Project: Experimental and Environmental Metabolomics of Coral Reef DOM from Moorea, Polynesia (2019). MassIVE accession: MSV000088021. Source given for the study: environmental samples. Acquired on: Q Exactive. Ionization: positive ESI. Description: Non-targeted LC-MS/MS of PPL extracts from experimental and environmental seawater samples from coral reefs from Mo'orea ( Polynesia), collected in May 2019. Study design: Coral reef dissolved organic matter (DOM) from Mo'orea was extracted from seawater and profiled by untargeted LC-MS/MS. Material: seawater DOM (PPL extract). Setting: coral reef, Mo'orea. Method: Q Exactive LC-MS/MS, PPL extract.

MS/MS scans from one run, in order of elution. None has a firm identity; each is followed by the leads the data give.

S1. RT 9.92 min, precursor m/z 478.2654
81.0702, 28% = C6H9+; 89.0599, 18% = C4H9O2+;
91.0543, 17% = C7H7+; 93.0700, 34% = C7H9+;
95.0492, 18% = C6H7O+; 95.0857, 32% = C7H11+;
97.0650, 31% = C6H9O+; 101.0599, 21% = C5H9O2+;
105.0702, 21% = C8H9+; 107.0856, 34% = C8H11+;
109.1014, 32% = C8H13+; 115.0755, 33% = C6H11O2+;
119.0858, 23% = C9H11+; 121.0650, 17% = C8H9O+;
121.1013, 27% = C9H13+; 123.1168, 18% = C9H15+;
129.0184, 100% = C5H5O4+; 133.1015, 21% = C10H13+;
135.1169, 19% = C10H15+; 145.1012, 24% = C11H13+;
157.0135, 26% = C6H5O5+; 159.1170, 20% = C12H15+;
185.0812, 75% = C9H13O4+; 199.1127, 19% = C14H15O+;
217.0342, 19% = C8H9O7+; 229.1431, 38% = C12H21O4+;
259.1543, 27% = C13H23O5+; 443.2798, 20%
Ion C22H40NO10+, likely [M+NH4]+ of C22H36O10; structure open. Estimated probability 0.86.

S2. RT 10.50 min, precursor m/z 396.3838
81.0702, 10% = C6H9+; 83.0858, 3%;
84.0810, 4% = C5H10N+; 85.1014, 22% = C6H13+;
89.0599, 100%; 95.0857, 3%;
123.1170, 15% = C9H15+; 133.0861, 58%;
140.1435, 7% = C9H18N+; 141.1640, 2%;
151.0967, 5%; 177.1125, 11%;
195.1231, 4%; 229.2166, 6% = C14H29O2+;
239.1493, 32%; 273.2435, 2%;
379.3062, 28%
Ion formula probably C25H50NO2+. Estimated probability 0.78.

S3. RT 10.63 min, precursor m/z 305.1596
81.0702, 5% = C6H9+; 83.0857, 3%;
85.1014, 3%; 89.0599, 7% = C4H9O2+;
95.0857, 4% = C7H11+; 107.0857, 2%;
109.1013, 2%; 111.0078, 5% = C5H3O3+;
129.0184, 100% = C5H5O4+; 137.1328, 3%;
139.0028, 14%; 147.0289, 5% = C5H7O5+;
157.0135, 27% = C6H5O5+; 175.0576, 3%;
185.0811, 32% = C9H13O4+; 189.0738, 3%;
203.0896, 6%; 217.1048, 5%;
231.1201, 3%; 305.1563, 2% = C14H25O7+ (precursor)
[M+H]+ of C14H24O7; a weak lead is 1,3-Dibutyl citrate, CCCCOC(=O)CC(O)(CC(=O)OCCCC)C(=O)O or something close to it. Likely class: Carboxylic acids and derivatives. Estimated probability 0.50.
Ranked candidates for C14H24O7 [M+H]+: 5-butoxy-3-butoxycarbonyl-3-hydroxy-5-oxopentanoic acid, CCCCOC(=O)CC(O)(CC(=O)O)C(=O)OCCCC (16%) | 1,3-Dibutyl citrate, CCCCOC(=O)CC(O)(CC(=O)OCCCC)C(=O)O (5%) | something else (79%)

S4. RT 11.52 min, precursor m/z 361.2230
95.0855, 3%; 109.1013, 2%;
111.0077, 5% = C5H3O3+; 129.0184, 100% = C5H5O4+;
139.0029, 4%; 154.1227, 2%;
157.0138, 8% = C6H5O5+; 185.0811, 40% = C9H13O4+;
207.1384, 3%; 236.2021, 5%;
259.1544, 3%; 311.2728, 3%;
346.0556, 2%
Likely Tributyl citrate, CCCCOC(=O)CC(O)(CC(=O)OCCCC)C(=O)OCCCC (C18H32O7, [M+H]+). Likely class: Carboxylic acids and derivatives. Estimated probability 0.79.
Ranked candidates for C18H32O7 [M+H]+: Tributyl citrate, CCCCOC(=O)CC(O)(CC(=O)OCCCC)C(=O)OCCCC (79%) | tris(2-methylpropyl) 2-hydroxypropane-1,2,3-tricarboxylate, CC(C)COC(=O)CC(O)(CC(=O)OCC(C)C)C(=O)OCC(C)C (5%) | something else (16%)

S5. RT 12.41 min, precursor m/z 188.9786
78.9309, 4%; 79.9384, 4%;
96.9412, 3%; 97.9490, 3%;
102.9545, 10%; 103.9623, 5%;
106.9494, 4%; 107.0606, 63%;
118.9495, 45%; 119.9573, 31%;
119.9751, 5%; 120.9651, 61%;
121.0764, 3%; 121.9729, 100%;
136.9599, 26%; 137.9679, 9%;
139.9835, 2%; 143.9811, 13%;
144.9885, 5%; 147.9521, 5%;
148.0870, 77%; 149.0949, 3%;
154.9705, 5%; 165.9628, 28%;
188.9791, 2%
Likely inorganic or metal-containing ion. Estimated probability 0.80.

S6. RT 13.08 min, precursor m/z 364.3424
80.9970, 6%; 85.1014, 14% = C6H13+;
89.0598, 85%; 90.9769, 12%;
118.0862, 54%; 124.0870, 10%;
126.0810, 5%; 133.0861, 30%;
151.0968, 100% = C6H15O4+; 158.9644, 6%;
201.1128, 13%; 257.2485, 5%;
319.2849, 68% = C18H39O4+ (C2H7N lost); 323.1653, 31%;
364.3395, 12% = C20H46NO4+ (precursor)
Ion formula probably C20H46NO4+. Likely class: Organooxygen compounds. Estimated probability 0.74.

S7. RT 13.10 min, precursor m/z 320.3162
85.1015, 14% = C6H13+; 86.1047, 7%;
89.0599, 100%; 90.0632, 27%;
90.9766, 2%; 107.0705, 5% = C4H11O3+;
133.0862, 15%; 134.0892, 6%;
151.0968, 25%; 152.1001, 13%;
184.8893, 8%
Ion formula probably C18H42NO3+. This spectrum alone may not be enough to confirm it. Estimated probability 0.65.
Ranked candidates for C18H38O3 [M+NH4]+: 2-(2-tetradecoxyethoxy)ethanol, CCCCCCCCCCCCCCOCCOCCO (33%) | something else (67%)

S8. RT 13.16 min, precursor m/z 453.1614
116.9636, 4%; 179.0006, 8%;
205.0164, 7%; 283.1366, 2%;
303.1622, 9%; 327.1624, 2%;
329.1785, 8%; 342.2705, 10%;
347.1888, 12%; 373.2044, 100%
Mass differences fit SO3 to 373.2044. Tentative formulas, best first: C19H33O8S2+ (score 0.39, explains 80%); C22H30ClN2O4S+ (score 0.20, explains 85%).
